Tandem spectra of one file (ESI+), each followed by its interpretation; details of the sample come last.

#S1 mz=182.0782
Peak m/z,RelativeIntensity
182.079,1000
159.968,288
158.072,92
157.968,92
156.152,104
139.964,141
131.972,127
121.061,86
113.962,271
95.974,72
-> Reads as inorganic or metal-containing ion. This scan alone may not settle the call. Retention time: 85 s.

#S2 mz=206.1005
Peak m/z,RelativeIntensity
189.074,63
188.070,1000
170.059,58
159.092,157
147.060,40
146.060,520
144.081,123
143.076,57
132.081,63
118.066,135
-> Small ions: 144.081 C10H10N+, 132.081 C9H10N+, 118.066 C8H8N+. Retention time: 85 s.

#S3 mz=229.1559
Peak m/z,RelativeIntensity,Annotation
229.156,782,C11H21N2O3+ (precursor)
186.961,98,
185.130,76,
184.099,98,
183.105,108,
163.942,100,
117.077,135,
116.070,1000,C5H10NO2+ loss of C6H11NO
86.096,919,C5H12N+ loss of C6H9NO3
84.048,169,
-> C11H21N2O3+; most likely C11H20N2O3 as [M+H]+. No structure assigned. This scan alone may not settle the call. Retention time: 94 s.
Candidates for C11H20N2O3 [M+H]+, with the chance of each: H-Ile-Pro-OH, CCC(C)C(N)C(=O)N1CCCC1C(=O)O (0.09); Leucylproline, CC(C)CC(N)C(=O)N1CCCC1C(=O)O (0.07); not listed (0.84)

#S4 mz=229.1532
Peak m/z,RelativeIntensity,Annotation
229.155,654,C11H21N2O3+ (precursor)
214.055,65,
210.066,61,
185.130,59,
183.116,124,
181.945,63,
165.951,61,
119.049,63,C8H7O+ loss of C3H14N2O2
116.070,1000,C5H10NO2+ loss of C6H11NO
86.094,444,
-> C11H21N2O3+; most likely C11H20N2O3 as [M+H]+. No structure assigned. Likely class: Carboxylic acids and derivatives. This scan alone may not settle the call. Retention time: 95 s.
Candidates for C11H20N2O3 [M+H]+, with the chance of each: H-Ile-Pro-OH, CCC(C)C(N)C(=O)N1CCCC1C(=O)O (0.09); Leucylproline, CC(C)CC(N)C(=O)N1CCCC1C(=O)O (0.07); not listed (0.84)

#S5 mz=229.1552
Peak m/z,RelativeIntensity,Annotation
229.156,916,C11H21N2O3+ (precursor)
225.099,46,
212.161,47,
205.015,46,
204.966,84,
182.129,101,
181.202,66,
163.943,57,
116.069,695,
86.096,1000,C5H12N+ loss of C6H9NO3
-> C11H21N2O3+; most likely C11H20N2O3 as [M+H]+. No structure assigned. Likely class: Carboxylic acids and derivatives. This scan alone may not settle the call. Retention time: 96 s.
Candidates for C11H20N2O3 [M+H]+, with the chance of each: H-Ile-Pro-OH, CCC(C)C(N)C(=O)N1CCCC1C(=O)O (0.09); Leucylproline, CC(C)CC(N)C(=O)N1CCCC1C(=O)O (0.07); not listed (0.84)

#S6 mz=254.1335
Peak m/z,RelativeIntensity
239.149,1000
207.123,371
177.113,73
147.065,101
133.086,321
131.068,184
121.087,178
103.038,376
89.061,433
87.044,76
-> Likely magnesium adduct ion: MgC8H21N3O3Na+. Retention time: 107 s.

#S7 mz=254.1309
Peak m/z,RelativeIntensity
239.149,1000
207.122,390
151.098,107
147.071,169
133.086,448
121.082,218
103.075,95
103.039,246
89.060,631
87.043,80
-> Unknown. Retention time: 108 s.

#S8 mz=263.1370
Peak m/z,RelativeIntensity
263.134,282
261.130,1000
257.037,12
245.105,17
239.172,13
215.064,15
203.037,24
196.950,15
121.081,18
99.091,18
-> Ion formula probably C12H20N2NaO3+. This ion alone may not settle the call. Retention time: 108 s.

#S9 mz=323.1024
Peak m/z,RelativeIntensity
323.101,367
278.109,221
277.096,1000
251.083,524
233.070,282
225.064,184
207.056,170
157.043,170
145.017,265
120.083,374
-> Ion formula probably C18H15N2O4+. Retention time: 108 s.

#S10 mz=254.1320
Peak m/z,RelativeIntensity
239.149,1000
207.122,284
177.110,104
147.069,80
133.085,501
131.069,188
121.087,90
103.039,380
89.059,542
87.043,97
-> No annotation. Retention time: 109 s.

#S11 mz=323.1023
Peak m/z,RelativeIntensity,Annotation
306.146,163,
295.113,183,
278.103,133,C17H14N2O2+•
277.097,1000,C17H13N2O2+ loss of CH2O2
251.080,96,C15H11N2O2+ loss of C3H4O2
233.064,123,
205.094,229,
177.100,98,
163.029,125,
120.079,133,
-> Ion formula probably C18H15N2O4+. Retention time: 109 s.

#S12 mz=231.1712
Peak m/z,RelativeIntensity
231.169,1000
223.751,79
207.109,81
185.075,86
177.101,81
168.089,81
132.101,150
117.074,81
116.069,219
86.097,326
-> Ion formula C11H23N2O3+; adduct and structure open. This scan alone may not settle the call. Retention time: 118 s.

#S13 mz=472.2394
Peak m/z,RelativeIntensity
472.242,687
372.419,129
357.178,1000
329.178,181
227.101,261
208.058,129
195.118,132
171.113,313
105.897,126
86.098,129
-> Unknown. Retention time: 123 s.

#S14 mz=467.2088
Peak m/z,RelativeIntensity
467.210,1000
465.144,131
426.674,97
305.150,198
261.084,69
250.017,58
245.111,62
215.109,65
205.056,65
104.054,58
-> Ion formula probably C18H36NaO12+. This ion alone may not settle the call. Retention time: 126 s.

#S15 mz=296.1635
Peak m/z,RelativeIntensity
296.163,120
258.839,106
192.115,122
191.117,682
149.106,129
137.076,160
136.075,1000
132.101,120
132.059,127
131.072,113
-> Not annotated. Retention time: 126 s.

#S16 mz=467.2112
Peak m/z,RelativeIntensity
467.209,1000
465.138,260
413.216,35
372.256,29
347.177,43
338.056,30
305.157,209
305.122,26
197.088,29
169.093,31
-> Losses from the precursor: C6H10O5 to 305.157. Retention time: 127 s.

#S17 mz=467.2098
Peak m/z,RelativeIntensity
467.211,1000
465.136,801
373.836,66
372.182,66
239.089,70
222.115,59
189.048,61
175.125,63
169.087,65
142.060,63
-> Ion formula probably C18H36NaO12+. This scan alone may not settle the call. Retention time: 128 s.

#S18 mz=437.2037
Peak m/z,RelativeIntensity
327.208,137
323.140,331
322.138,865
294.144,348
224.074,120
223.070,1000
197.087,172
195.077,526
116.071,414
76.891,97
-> Small ions: 116.071 C5H10NO2+. Retention time: 129 s.

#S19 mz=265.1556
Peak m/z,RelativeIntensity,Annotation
265.155,178,C14H21N2O3+ (precursor)
219.148,144,C13H19N2O+ loss of CH2O2
215.019,65,
197.124,67,
136.056,57,
130.066,61,
120.081,1000,C8H10N+ loss of C6H11NO3
118.084,61,
105.049,59,
97.066,59,
-> [M+H]+ of C14H20N2O3; a weak lead is Phenylalanylvaline, CC(C)C(NC(=O)C(N)Cc1ccccc1)C(=O)O or something close to it. Retention time: 129 s.
Candidates for C14H20N2O3 [M+H]+, with the chance of each: Phenylalanylvaline, CC(C)C(NC(=O)C(N)Cc1ccccc1)C(=O)O (0.19); not listed (0.81)

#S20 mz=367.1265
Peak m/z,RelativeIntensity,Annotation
365.172,122,
322.125,201,
321.122,1000,C19H17N2O3+ loss of CH2O2
277.157,67,
277.094,178,C14H15NO5+•
251.077,341,C12H13NO5+•
249.166,79,
233.070,121,C15H9N2O+ loss of C5H10O4
207.054,205,C13H7N2O+ loss of C7H12O4
136.075,180,C8H10NO+
-> Ion formula probably C20H19N2O5+. This scan alone may not settle the call. Retention time: 129 s.

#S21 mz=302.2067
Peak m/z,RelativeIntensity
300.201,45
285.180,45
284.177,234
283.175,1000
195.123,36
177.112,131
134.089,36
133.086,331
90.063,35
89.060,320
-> Likely magnesium adduct ion: MgC16H31O2Na+. Retention time: 129 s.

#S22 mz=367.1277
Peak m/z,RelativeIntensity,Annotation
323.130,70,
322.126,133,
321.122,1000,C17H16F3N2O+ loss of CH2O2
277.095,125,C15H12F3N2+ loss of C3H6O3
251.081,173,
249.157,77,
247.146,65,
233.070,55,C15H9N2O+ loss of C3H9F3O2
207.054,106,
163.027,64,
-> C18H18F3N2O3+; most likely C18H17F3N2O3 as [M+H]+. No structure assigned. This scan alone may not settle the call. Retention time: 129 s.
Candidates for C18H17F3N2O3 [M+H]+, with the chance of each: Ridogrel, O=C(O)CCCCON=C(c1cccnc1)c1cccc(C(F)(F)F)c1 (0.25); not listed (0.75)

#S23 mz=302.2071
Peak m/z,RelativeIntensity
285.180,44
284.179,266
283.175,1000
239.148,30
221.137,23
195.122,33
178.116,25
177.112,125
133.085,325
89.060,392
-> Likely magnesium adduct ion: MgC16H31O2Na+. Retention time: 131 s.

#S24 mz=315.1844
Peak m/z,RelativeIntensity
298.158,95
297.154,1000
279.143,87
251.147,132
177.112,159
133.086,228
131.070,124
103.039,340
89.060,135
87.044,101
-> Likely magnesium adduct ion: MgC15H31O3S+. Retention time: 131 s.

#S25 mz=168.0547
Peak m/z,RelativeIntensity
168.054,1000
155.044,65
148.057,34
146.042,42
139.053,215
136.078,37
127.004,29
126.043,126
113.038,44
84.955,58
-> Losses from the precursor: C2H2O to 126.043. Small ions: 113.038 C9H5+. Retention time: 132 s.

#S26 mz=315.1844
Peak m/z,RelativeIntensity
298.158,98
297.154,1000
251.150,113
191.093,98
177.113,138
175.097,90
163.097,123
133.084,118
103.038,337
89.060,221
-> Likely magnesium adduct ion: MgC15H31O3S+. Retention time: 132 s.

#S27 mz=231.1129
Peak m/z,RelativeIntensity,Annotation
231.112,795,C13H15N2O2+ (precursor)
214.085,355,C13H12NO2+ loss of NH3
188.072,404,
169.086,93,
168.080,257,C12H10N+ loss of CH5NO2
159.100,167,
158.096,1000,C11H12N+ loss of C2H3NO2
157.086,86,
143.076,147,
130.066,115,
-> [M+H]+ of C13H14N2O2, probably Tetrahydroharman-3-carboxylic acid, CC1NC(C(=O)O)Cc2c1[nH]c1ccccc21. Likely class: Harmala alkaloids. This scan alone may not settle the call. Retention time: 133 s.
Candidates for C13H14N2O2 [M+H]+, with the chance of each: Tetrahydroharman-3-carboxylic acid, CC1NC(C(=O)O)Cc2c1[nH]c1ccccc21 (0.80); not listed (0.20)

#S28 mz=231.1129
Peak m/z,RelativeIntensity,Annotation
231.112,513,C13H15N2O2+ (precursor)
214.084,373,
188.070,207,C11H10NO2+ loss of C2H5N
168.080,288,C12H10N+ loss of CH5NO2
167.076,65,
158.096,1000,C11H12N+ loss of C2H3NO2
154.066,138,
144.077,73,
143.074,169,C10H9N+•
130.064,124,C9H8N+ indolylmethyl (quinolinium)
-> [M+H]+ of C13H14N2O2, probably Tetrahydroharman-3-carboxylic acid, CC1NC(C(=O)O)Cc2c1[nH]c1ccccc21. This scan alone may not settle the call. Retention time: 134 s.
Candidates for C13H14N2O2 [M+H]+, with the chance of each: Tetrahydroharman-3-carboxylic acid, CC1NC(C(=O)O)Cc2c1[nH]c1ccccc21 (0.80); not listed (0.20)

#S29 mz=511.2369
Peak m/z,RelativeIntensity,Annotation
511.236,1000,C20H40NaO13+ (precursor)
509.168,139,
416.976,30,
350.186,49,
349.182,338,C14H30NaO8+ loss of C6H10O5
328.015,35,
315.118,33,
272.164,26,
211.103,28,
159.011,27,
-> C20H40NaO13+; most likely C20H40O13 as [M+Na]+. No structure assigned. This ion alone may not settle the call. Retention time: 136 s.

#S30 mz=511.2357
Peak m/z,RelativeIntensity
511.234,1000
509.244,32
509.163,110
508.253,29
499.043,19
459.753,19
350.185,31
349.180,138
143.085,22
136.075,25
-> Losses from the precursor: C6H10O5 to 349.180. Small ions: 143.085 C11H11+. Retention time: 136 s.

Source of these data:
Organism or sample type: Homo sapiens
Instrument: maXis impact HD
Study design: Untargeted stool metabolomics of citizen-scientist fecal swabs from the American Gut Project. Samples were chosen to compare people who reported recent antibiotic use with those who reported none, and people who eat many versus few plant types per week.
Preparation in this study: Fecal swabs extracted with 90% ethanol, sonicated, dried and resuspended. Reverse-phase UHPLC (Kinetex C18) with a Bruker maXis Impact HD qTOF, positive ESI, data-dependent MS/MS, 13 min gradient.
Extract: 90% ethanol-water
Material: stool (fecal swab)
Method: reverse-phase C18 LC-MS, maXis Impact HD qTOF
Dataset: American Gut Phase 1 - Metabolomics
